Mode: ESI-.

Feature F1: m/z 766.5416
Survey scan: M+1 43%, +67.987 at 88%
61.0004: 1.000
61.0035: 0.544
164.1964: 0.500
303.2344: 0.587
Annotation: Ion formula probably C43H77NO8P-. A better scan would help confirm this. Much of the strong signal is not assigned to this ion. Retention 1053 s.

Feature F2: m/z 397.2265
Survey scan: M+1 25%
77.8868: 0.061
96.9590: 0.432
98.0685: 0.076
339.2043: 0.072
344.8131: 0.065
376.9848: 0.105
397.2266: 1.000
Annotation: Ion formula probably C18H37O7S-. This ion alone may not settle the call. Retention 997 s.

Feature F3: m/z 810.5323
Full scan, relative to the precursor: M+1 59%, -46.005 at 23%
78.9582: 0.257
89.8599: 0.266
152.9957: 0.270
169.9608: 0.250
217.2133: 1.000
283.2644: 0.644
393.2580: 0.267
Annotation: Ion formula probably C44H77NO10P-. A better scan would help confirm this. Retention 994 s.

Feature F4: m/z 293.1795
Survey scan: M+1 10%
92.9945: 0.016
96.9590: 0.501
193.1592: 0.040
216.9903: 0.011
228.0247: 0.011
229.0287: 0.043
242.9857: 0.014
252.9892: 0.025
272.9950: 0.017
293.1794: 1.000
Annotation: C14H29O4S-; most likely C14H30O4S as [M-H]-. No structure assigned. Retention 1060 s.

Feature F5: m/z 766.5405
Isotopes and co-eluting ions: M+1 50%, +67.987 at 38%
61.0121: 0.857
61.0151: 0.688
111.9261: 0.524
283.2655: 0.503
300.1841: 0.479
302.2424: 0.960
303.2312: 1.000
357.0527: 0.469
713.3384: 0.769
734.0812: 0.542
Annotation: Ion formula probably C43H77NO8P-. Much of the strong signal is not assigned to this ion. Retention 1008 s.

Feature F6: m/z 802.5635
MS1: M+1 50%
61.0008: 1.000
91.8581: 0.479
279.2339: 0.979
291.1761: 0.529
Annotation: Ion formula probably C43H81NO10P-. A better scan would help confirm this. (p = 0.86). Retention 1015 s.

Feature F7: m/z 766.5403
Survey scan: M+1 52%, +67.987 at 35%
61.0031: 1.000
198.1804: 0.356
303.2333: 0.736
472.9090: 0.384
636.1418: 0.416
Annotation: Ion formula probably C43H77NO8P-. Much of the strong signal is not assigned to this ion. Retention 1042 s.

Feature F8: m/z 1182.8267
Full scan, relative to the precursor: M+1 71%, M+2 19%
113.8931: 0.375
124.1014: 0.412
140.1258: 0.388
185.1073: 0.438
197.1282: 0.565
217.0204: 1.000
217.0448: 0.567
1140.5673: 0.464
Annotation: Ion formula probably C62H108N11O11-. This ion alone may not settle the call. (p = 0.62). Retention 1009 s.

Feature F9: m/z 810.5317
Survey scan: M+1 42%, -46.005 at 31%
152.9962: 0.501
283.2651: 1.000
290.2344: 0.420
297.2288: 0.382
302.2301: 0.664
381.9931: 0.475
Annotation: Ion formula probably C44H77NO10P-. A better scan would help confirm this. (p = 0.72). Retention 1017 s.

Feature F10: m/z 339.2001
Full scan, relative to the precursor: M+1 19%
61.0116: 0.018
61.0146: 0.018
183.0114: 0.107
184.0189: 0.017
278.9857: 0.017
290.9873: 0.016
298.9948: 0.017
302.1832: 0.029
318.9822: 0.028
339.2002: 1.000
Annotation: C19H31O3S-; most likely C19H32O3S as [M-H]-. No structure assigned. Retention 1014 s.

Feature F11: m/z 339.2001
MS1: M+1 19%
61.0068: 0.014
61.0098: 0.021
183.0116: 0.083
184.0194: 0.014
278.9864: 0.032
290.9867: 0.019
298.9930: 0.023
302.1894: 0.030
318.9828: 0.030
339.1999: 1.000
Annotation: C19H31O3S-; most likely C19H32O3S as [M-H]-. No structure assigned. Retention 991 s.

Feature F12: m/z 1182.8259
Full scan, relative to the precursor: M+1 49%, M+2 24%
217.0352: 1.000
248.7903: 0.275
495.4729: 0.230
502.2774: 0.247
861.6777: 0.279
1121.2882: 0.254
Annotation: Ion formula probably C62H108N11O11-. This ion alone may not settle the call. (p = 0.75). Retention 1032 s.

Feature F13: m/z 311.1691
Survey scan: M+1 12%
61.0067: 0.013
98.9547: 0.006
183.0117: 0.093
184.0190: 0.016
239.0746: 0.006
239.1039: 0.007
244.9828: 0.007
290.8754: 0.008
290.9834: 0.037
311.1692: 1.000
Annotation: Ion formula C17H27O3S-; adduct and structure open. Retention 1021 s.

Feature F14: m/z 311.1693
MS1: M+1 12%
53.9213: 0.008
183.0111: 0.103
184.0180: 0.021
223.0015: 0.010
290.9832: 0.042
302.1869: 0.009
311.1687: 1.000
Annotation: Ion formula C17H27O3S-; adduct and structure open. Retention 1055 s.

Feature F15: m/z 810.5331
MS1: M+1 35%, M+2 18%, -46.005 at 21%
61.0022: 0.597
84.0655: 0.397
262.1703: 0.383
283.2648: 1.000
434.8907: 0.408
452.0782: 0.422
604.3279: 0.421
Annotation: Ion formula probably C44H77NO10P-. A better scan would help confirm this. Retention 1039 s.

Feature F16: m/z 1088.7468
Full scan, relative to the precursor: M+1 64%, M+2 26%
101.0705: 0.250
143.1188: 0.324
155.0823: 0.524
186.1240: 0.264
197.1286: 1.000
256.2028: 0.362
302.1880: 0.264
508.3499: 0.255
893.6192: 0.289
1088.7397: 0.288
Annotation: Ion formula probably C55H98N11O11-. A better scan would help confirm this. (p = 0.69). Retention 1053 s.
Possible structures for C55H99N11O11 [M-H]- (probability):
CCC1NC(=O)CN(C)C(=O)C(C(C)C)N(C)C(=O)C(CC(C)C)N(C)C(=O)C(CC(C)C)N(C)C(=O)C(C)NC(=O)C(C)NC(=O)C(CC(C)C)N(C)C(=O)C(C(C)C)NC(=O)C(CC(C)C)N(C)C(=O)CN(C)C1=O, p=0.18
none of these, p=0.82

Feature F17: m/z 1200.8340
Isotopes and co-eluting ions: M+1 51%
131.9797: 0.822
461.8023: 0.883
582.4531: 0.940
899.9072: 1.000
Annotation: Ion formula probably C62H110N11O12-. Much of the strong signal is not assigned to this ion. Retention 998 s.

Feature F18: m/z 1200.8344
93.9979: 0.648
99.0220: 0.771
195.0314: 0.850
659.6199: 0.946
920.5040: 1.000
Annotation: Ion formula probably C62H110N11O12-. Much of the strong signal is not assigned to this ion. Retention 1053 s.

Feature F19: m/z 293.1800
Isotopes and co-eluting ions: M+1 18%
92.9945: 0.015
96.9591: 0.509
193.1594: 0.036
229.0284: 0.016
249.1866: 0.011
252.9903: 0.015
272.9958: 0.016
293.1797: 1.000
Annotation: C14H29O4S-; most likely C14H30O4S as [M-H]-. No structure assigned. Retention 1038 s.

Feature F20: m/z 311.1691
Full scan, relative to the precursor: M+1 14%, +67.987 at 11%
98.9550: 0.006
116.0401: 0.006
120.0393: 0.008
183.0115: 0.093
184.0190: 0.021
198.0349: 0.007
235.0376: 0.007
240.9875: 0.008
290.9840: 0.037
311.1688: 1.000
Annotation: C17H27O3S-; most likely C17H28O3S as [M-H]-. No structure assigned. Retention 1032 s.

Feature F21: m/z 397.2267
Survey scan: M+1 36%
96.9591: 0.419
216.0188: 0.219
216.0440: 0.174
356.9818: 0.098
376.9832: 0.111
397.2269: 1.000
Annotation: Ion formula probably C18H37O7S-. This ion alone may not settle the call. Retention 1021 s.

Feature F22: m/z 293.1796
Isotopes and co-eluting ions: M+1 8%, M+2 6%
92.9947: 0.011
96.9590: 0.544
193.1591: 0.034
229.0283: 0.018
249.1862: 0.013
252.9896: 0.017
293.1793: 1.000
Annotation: C14H29O4S-; most likely C14H30O4S as [M-H]-. No structure assigned. Retention 1004 s.

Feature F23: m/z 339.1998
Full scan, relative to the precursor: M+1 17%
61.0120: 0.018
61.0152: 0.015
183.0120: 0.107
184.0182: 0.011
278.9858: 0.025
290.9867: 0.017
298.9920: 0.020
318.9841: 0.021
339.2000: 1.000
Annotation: C19H31O3S-; most likely C19H32O3S as [M-H]-. No structure assigned. (p = 0.79). Retention 1002 s.
Possible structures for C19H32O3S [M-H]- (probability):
4-tridecan-3-ylbenzenesulfonic acid, CCCCCCCCCCC(CC)c1ccc(S(=O)(=O)O)cc1, p=0.06
4-tridecan-4-ylbenzenesulfonic acid, CCCCCCCCCC(CCC)c1ccc(S(=O)(=O)O)cc1, p=0.04
4-tridecan-7-ylbenzenesulfonic acid, CCCCCCC(CCCCCC)c1ccc(S(=O)(=O)O)cc1, p=0.03
4-tridecan-5-ylbenzenesulfonic acid, CCCCCCCCC(CCCC)c1ccc(S(=O)(=O)O)cc1, p=0.03
4-tridecan-6-ylbenzenesulfonic acid, CCCCCCCC(CCCCC)c1ccc(S(=O)(=O)O)cc1, p=0.03
none of these, p=0.81

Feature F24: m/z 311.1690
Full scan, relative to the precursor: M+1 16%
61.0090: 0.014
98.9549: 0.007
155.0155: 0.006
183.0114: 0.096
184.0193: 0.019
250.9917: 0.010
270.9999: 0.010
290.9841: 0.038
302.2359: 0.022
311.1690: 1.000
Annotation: Ion formula C17H27O3S-; adduct and structure open. Retention 1010 s.

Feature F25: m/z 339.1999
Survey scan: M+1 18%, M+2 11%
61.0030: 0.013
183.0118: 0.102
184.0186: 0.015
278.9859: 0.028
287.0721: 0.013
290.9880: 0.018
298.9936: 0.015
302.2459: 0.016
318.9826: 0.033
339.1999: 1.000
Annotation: C19H31O3S-; most likely C19H32O3S as [M-H]-. No structure assigned. Retention 1036 s.

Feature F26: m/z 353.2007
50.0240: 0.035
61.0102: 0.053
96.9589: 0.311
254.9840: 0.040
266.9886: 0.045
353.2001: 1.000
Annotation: Ion formula C16H33O6S-; adduct and structure open. This ion alone may not settle the call. Retention 1056 s.

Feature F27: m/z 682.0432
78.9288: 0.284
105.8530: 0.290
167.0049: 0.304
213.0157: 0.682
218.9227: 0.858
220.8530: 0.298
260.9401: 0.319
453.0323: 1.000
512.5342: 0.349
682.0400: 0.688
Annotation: Likely inorganic or metal-containing ion. (p = 0.65). Retention 1005 s.

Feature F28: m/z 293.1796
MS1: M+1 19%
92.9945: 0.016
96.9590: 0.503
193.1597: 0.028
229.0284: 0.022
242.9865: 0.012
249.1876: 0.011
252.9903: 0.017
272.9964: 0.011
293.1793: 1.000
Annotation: C14H29O4S-; most likely C14H30O4S as [M-H]-. No structure assigned. Retention 1049 s.

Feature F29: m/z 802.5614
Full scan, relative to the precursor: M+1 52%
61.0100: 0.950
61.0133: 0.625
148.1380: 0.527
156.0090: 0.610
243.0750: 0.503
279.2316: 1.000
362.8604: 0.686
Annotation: Ion formula probably C43H81NO10P-. Retention 1001 s.

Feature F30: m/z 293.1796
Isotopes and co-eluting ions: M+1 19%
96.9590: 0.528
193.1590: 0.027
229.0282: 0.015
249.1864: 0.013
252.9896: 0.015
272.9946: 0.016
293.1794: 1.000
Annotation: C14H29O4S-; most likely C14H30O4S as [M-H]-. No structure assigned. Retention 1015 s.

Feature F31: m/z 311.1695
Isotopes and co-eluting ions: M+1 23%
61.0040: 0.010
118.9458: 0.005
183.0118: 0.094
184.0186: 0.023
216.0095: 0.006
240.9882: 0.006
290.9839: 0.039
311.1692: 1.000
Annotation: Tentatively 4-undecan-3-ylbenzenesulfonic acid, CCCCCCCCC(CC)c1ccc(S(=O)(=O)O)cc1 or a related isomer (C17H28O3S, [M-H]-). (p = 0.50). Retention 998 s.
Possible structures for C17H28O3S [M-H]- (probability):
C11-LAS, CCCCCCC(CCCC)c1ccc(S(=O)(=O)O)cc1, p=0.07
4-undecan-2-ylbenzenesulfonic acid, CCCCCCCCCC(C)c1ccc(S(=O)(=O)O)cc1, p=0.06
4-undecan-3-ylbenzenesulfonic acid, CCCCCCCCC(CC)c1ccc(S(=O)(=O)O)cc1, p=0.06
none of these, p=0.81

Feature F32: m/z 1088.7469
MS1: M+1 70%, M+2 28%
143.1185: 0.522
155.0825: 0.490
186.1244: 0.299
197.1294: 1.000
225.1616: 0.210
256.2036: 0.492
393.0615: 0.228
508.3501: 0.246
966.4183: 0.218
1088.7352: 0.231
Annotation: Ion formula probably C55H98N11O11-. A better scan would help confirm this. (p = 0.69). Retention 1031 s.
Possible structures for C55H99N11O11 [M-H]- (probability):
CCC1NC(=O)CN(C)C(=O)C(C(C)C)N(C)C(=O)C(CC(C)C)N(C)C(=O)C(CC(C)C)N(C)C(=O)C(C)NC(=O)C(C)NC(=O)C(CC(C)C)N(C)C(=O)C(C(C)C)NC(=O)C(CC(C)C)N(C)C(=O)CN(C)C1=O, p=0.18
none of these, p=0.82

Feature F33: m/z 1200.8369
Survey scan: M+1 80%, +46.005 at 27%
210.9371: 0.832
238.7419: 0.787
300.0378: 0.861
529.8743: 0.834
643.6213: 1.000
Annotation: Ion formula probably C62H110N11O12-. Much of the strong signal is not assigned to this ion. Retention 1031 s.

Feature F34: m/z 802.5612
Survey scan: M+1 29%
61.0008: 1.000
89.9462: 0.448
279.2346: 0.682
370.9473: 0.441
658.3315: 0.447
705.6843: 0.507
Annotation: Ion formula probably C43H81NO10P-. Much of the strong signal is not assigned to this ion. Retention 1027 s.

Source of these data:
Species: Mus musculus
Acquired on: Thermo Q Exactive HF-X Orbitrap
Strain: C57BL/6J
Extract: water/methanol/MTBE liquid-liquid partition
Method: reversed phase C18 lipidomics, positive/negative switching
Material: liver
Genotype: p53 K316P mutant
Sample: chromatography: Reversed phase; Acquity BEH C18 (100 x 2.1mm, 1.7um)
Project: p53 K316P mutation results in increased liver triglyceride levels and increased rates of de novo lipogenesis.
